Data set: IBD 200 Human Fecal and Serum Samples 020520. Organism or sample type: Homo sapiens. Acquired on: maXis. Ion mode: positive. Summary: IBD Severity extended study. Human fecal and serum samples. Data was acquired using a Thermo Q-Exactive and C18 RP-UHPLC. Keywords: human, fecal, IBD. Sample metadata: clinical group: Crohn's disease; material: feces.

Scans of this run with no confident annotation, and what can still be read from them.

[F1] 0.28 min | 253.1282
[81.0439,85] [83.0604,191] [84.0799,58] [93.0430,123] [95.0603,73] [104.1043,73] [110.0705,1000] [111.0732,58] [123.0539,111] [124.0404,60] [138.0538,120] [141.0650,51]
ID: Low-mass fragments fit 141.0650 C6H9N2O2+, 138.0538 C7H8NO2+, 110.0705 C5H8N3+, 95.0603 C5H7N2+, 84.0799 C5H10N+, 83.0604 C4H7N2+, 81.0439 C4H5N2+. Formula candidates: C11H17N4O3+, score 0.45.

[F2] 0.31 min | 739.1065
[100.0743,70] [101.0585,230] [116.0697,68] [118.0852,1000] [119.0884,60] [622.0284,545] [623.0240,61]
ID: Low-mass fragments fit 118.0852 C5H12NO2+, 116.0697 C5H10NO2+.

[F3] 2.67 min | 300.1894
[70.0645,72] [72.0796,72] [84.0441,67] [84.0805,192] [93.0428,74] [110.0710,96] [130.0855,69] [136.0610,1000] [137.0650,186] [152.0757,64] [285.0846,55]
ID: Low-mass fragments fit 136.0610 C5H6N5+, 130.0855 C6H12NO2+, 84.0805 C5H10N+, 84.0441 C4H6NO+, 72.0796 C4H10N+, 70.0645 C4H8N+.

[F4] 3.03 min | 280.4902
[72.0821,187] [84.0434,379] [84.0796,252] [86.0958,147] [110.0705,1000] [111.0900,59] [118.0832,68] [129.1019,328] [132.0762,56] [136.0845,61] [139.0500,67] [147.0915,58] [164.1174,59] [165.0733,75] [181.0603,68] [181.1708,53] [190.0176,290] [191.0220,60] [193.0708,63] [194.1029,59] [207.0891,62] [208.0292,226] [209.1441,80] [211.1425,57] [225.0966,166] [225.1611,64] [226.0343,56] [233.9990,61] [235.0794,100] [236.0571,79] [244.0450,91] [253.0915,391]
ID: No annotation.

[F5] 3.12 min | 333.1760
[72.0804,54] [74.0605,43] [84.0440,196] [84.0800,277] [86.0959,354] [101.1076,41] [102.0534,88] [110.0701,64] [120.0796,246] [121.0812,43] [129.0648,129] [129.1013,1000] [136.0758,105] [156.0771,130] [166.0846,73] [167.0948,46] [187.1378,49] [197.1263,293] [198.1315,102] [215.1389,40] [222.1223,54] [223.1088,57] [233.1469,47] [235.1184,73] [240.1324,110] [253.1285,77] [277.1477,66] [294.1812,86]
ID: Low-mass fragments fit 129.1013 C6H13N2O+, 129.0648 C5H9N2O2+, 120.0796 C8H10N+, 110.0701 C5H8N3+, 86.0959 C5H12N+, 84.0800 C5H10N+, 84.0440 C4H6NO+, 72.0804 C4H10N+.

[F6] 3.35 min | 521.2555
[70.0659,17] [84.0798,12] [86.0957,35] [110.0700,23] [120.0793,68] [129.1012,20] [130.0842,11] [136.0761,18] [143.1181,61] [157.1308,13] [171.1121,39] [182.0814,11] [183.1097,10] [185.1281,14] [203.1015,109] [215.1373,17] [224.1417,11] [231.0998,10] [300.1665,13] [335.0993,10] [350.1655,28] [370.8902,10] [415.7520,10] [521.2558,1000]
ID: Low-mass fragments fit 129.1012 C6H13N2O+, 120.0793 C8H10N+, 110.0700 C5H8N3+, 86.0957 C5H12N+, 84.0798 C5H10N+.

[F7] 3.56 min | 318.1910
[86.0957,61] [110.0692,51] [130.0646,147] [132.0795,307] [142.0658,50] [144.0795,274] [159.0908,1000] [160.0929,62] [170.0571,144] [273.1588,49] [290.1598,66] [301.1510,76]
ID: Low-mass fragments fit 159.0908 C10H11N2+, 144.0795 C10H10N+, 132.0795 C9H10N+, 86.0957 C5H12N+.

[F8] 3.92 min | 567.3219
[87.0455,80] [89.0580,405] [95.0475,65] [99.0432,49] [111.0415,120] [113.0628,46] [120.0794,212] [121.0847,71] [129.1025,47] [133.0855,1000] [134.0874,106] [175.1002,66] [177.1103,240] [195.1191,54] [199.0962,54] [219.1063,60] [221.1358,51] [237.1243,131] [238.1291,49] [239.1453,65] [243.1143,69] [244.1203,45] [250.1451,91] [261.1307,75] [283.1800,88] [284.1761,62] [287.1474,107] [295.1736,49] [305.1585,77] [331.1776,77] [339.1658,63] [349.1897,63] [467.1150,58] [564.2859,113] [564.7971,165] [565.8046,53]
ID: Low-mass fragments fit 133.0855 C6H13O3+, 120.0794 C8H10N+.
